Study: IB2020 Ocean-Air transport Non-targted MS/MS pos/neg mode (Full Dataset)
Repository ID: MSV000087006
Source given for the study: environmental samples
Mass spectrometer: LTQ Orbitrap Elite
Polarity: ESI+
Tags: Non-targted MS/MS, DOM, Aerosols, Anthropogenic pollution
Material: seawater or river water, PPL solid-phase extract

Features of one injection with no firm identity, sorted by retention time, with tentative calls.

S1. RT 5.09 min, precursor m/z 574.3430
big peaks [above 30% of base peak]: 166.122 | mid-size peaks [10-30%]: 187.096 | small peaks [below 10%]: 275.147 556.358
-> The ion is C25H52NO13+. This scan alone may not settle the call. (p = 0.94)

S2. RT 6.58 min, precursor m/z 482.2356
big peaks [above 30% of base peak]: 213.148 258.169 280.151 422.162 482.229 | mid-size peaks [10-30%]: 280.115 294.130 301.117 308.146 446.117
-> Formula: undetermined. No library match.

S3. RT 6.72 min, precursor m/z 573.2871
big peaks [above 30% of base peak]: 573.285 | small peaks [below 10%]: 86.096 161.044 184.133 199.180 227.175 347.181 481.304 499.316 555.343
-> Small ions: 86.096 C5H12N+. Formula: undetermined. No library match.

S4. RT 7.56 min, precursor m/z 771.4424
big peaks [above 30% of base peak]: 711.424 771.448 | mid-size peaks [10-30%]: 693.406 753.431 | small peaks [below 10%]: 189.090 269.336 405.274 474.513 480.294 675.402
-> Neutral losses: H2O to 753.431. Formula: undetermined. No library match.

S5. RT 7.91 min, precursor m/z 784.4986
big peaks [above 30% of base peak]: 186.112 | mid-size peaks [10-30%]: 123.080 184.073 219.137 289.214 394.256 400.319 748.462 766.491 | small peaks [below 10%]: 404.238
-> Tentative composition C45H70NO10+. (p = 0.65)

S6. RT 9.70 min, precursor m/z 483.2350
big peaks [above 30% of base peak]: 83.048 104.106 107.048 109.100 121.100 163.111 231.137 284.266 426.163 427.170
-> Neutral losses: C4H8 to 427.170. Small ions: 163.111 C11H15O+, 121.100 C9H13+, 109.100 C8H13+, 107.048 C7H7O+, 104.106 C5H14NO+, 83.048 C5H7O+. Formula: undetermined. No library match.

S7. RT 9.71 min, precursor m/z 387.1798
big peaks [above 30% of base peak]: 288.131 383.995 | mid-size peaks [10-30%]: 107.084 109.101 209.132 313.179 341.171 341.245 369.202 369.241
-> Neutral losses: C2H2O3 to 313.179. The ion is C22H27O6+.

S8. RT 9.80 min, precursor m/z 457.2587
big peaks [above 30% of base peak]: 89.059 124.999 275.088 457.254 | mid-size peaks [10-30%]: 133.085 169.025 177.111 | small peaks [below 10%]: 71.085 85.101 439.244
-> Small ions: 133.085 C6H13O3+, 89.059 C4H9O2+, 85.101 C6H13+, 71.085 C5H11+. Formula: undetermined. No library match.

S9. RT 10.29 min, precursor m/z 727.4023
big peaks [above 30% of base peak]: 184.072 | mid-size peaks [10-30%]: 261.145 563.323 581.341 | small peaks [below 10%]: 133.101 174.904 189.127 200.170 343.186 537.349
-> Neutral losses: C6H10O4 to 581.341. Small ions: 133.101 C10H13+. Formula: undetermined. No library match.

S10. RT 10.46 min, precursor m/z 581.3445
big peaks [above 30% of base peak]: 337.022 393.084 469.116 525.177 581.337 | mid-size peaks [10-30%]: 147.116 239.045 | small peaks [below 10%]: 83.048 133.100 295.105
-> Small ions: 147.116 C11H15+, 83.048 C5H7O+. Formula: undetermined. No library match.
